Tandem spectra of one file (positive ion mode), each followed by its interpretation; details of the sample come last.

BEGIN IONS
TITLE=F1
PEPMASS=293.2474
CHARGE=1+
57.0705 14 C4H9+
67.0548 75 C5H7+
69.0704 13 C5H9+
74.0970 56
81.0704 100 C6H9+
93.0703 23 C7H9+
95.0860 88 C7H11+
107.0858 19 C8H11+
109.1017 47 C8H13+
121.1011 25 C9H13+
123.1171 28 C9H15+
135.1170 20 C10H15+
137.1324 13 C10H17+
293.2455 15 C19H33O2+ precursor
END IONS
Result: Tentatively the lipid FA 18:3 methyl ester (C19H32O2, [M+H]+). Retention time: 11.1 min.

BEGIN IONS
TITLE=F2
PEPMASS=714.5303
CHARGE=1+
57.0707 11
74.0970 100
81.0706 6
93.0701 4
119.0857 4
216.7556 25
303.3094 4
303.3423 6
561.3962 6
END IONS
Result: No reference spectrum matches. Formula: undetermined. Fragments with one fitting formula: 81.0706 C6H9+, 74.0970 C4H12N+. Retention time: 11.1 min.

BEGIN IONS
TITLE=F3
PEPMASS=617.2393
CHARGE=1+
216.8790 8
471.2183 12
482.2159 7
483.1793 10 C28H25N3O5+•
484.1882 8 C28H26N3O5+
497.1968 24 C31H29O6+
498.2052 74
499.2126 32
525.1940 10 C33H25N4O3+ loss of C3H8O3
528.1805 7
529.1855 25
543.2030 80 C33H27N4O4+ loss of C3H6O2
558.2243 19
617.2394 100 C36H33N4O6+ precursor
END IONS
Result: Tentative composition C36H33N4O6+. Retention time: 11.1 min.
Possible structures for C36H32N4O6 [M+H]+ (probability): C=CC1=C(C)C2=NC1=CC1=NC(=CC3=NC4=C(C5=NC(=C2)C(C)=C5C=CC(=O)OC)C(O)(C(=O)OC)C(=O)C4=C3C)C(CC)=C1C (in silico) (7%); C=CC1=C(C)c2cc3[nH]c(cc4nc(c5c6[nH]c(cc1n2)c(CC)c6C(=O)C5(O)C(=O)OC)C(C=CC(=O)O)=C4C)c(C)c3C=C (in silico) (3%); none of these (90%)

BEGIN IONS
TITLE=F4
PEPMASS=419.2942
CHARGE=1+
93.0704 95 C7H9+
95.0861 51 C7H11+
105.0703 75 C8H9+
119.0860 82 C9H11+
121.1013 50 C9H13+
133.1012 49 C10H13+
143.0856 37 C11H11+
145.1012 44 C11H13+
157.1012 76 C12H13+
165.0914 64 C10H13O2+
169.1014 45 C13H13+
211.1485 43 C16H19+
327.2317 100
419.2953 62 C29H39O2+ precursor
END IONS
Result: Tentative composition C29H39O2+. Retention time: 11.2 min.

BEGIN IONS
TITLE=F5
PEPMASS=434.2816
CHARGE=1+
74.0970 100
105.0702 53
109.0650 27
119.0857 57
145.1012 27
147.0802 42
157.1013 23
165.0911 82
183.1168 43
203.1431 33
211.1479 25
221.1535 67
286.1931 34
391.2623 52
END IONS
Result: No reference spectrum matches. Formula: undetermined. Fragments with one fitting formula: 157.1013 C12H13+, 145.1012 C11H13+, 119.0857 C9H11+, 109.0650 C7H9O+, 105.0702 C8H9+, 74.0970 C4H12N+. Retention time: 11.2 min.

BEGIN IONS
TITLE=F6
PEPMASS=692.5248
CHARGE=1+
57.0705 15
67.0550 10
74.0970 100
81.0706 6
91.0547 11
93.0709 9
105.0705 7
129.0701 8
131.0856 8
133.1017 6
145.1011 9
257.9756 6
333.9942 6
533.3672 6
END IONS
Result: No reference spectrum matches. Formula: undetermined. Fragments with one fitting formula: 133.1017 C10H13+, 131.0856 C10H11+, 129.0701 C10H9+, 105.0705 C8H9+, 91.0547 C7H7+, 81.0706 C6H9+, 74.0970 C4H12N+, 67.0550 C5H7+, 57.0705 C4H9+. Retention time: 11.2 min.

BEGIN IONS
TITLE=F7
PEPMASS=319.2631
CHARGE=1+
67.0548 53 C5H7+
69.0705 38 C5H9+
81.0705 77 C6H9+
93.0704 83 C7H9+
95.0861 62 C7H11+
105.0703 35 C8H9+
107.0858 58 C8H11+
119.0859 53 C9H11+
121.1015 100 C9H13+
133.1013 46 C10H13+
135.1171 43 C10H15+
147.1170 43 C11H15+
203.1795 35 C15H23+
319.2634 80 C21H35O2+ precursor
END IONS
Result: Tentatively the lipid FA 20:3;O methyl ester (C21H36O3, [M+H-H2O]+). Retention time: 11.2 min.

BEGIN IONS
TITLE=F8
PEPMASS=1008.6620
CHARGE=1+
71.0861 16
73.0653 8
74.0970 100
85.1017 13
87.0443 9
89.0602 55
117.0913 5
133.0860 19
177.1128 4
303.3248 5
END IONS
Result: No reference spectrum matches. Formula: undetermined. Fragments with one fitting formula: 133.0860 C6H13O3+, 117.0913 C6H13O2+, 89.0602 C4H9O2+, 87.0443 C4H7O2+, 85.1017 C6H13+, 74.0970 C4H12N+, 73.0653 C4H9O+, 71.0861 C5H11+. Often a marker: 133.0860 (polyethylene glycol unit), 89.0602 (polyethylene glycol unit); isomers are possible. Retention time: 11.2 min.

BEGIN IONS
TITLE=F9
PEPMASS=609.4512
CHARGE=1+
67.0548 78 C5H7+
81.0704 100 C6H9+
91.0547 70 C7H7+
93.0703 80 C7H9+
95.0859 84 C7H11+
105.0702 74 C8H9+
119.0857 73 C9H11+
121.1013 62 C9H13+
133.1013 63 C10H13+
147.1168 60 C11H15+
159.1168 60 C12H15+
161.1324 93 C12H17+
173.1324 58 C13H17+
609.4500 65 C39H61O5+ precursor
END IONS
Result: Tentative composition C39H61O5+. Retention time: 11.2 min.

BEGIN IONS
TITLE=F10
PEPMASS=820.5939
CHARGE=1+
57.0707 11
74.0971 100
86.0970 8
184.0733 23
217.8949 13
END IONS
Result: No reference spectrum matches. Formula: undetermined. Fragments with one fitting formula: 86.0970 C5H12N+, 74.0971 C4H12N+. Retention time: 11.3 min.

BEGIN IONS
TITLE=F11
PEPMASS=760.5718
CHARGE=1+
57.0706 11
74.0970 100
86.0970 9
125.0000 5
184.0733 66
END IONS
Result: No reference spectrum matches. Formula: undetermined. Fragments with one fitting formula: 86.0970 C5H12N+, 74.0970 C4H12N+, 57.0706 C4H9+. Retention time: 11.4 min.

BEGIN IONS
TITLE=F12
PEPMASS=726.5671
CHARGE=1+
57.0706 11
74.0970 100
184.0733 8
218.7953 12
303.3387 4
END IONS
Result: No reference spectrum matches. Tentative formulas, best first: C45H76NO6+ 0.43. Fragments with one fitting formula: 74.0970 C4H12N+, 57.0706 C4H9+. Retention time: 11.5 min.

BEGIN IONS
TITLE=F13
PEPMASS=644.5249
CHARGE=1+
57.0705 12 C4H9+
74.0970 100 C4H12N+
89.0602 13
133.0860 5
303.3328 7
END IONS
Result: Tentative composition C40H70NO5+. Retention time: 11.5 min.

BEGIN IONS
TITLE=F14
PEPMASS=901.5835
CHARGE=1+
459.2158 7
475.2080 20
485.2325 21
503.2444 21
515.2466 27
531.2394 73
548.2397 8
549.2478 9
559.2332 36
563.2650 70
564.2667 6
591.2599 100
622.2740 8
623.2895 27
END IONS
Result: Likely formula C56H76N4O6 ([M+H]+, ion C56H77N4O6+). Retention time: 11.6 min.

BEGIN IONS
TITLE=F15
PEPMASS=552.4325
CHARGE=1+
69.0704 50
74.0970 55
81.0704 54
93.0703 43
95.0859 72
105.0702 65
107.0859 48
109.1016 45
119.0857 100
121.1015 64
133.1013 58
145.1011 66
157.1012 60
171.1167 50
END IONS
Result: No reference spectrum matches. Formula: undetermined. Fragments with one fitting formula: 157.1012 C12H13+, 133.1013 C10H13+, 121.1015 C9H13+, 119.0857 C9H11+, 109.1016 C8H13+, 107.0859 C8H11+, 105.0702 C8H9+, 95.0859 C7H11+, 93.0703 C7H9+, 81.0704 C6H9+, 74.0970 C4H12N+, 69.0704 C5H9+. Retention time: 11.7 min.

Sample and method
Organism or sample type: Saccharina latissima
Instrument: Q Exactive HF
Study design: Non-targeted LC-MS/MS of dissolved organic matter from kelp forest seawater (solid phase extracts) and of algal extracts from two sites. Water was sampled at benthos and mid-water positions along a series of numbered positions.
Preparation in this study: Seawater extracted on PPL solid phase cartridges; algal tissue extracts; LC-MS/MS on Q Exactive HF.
Sample: material: algal tissue extract; setting: kelp forest site 1
Dataset: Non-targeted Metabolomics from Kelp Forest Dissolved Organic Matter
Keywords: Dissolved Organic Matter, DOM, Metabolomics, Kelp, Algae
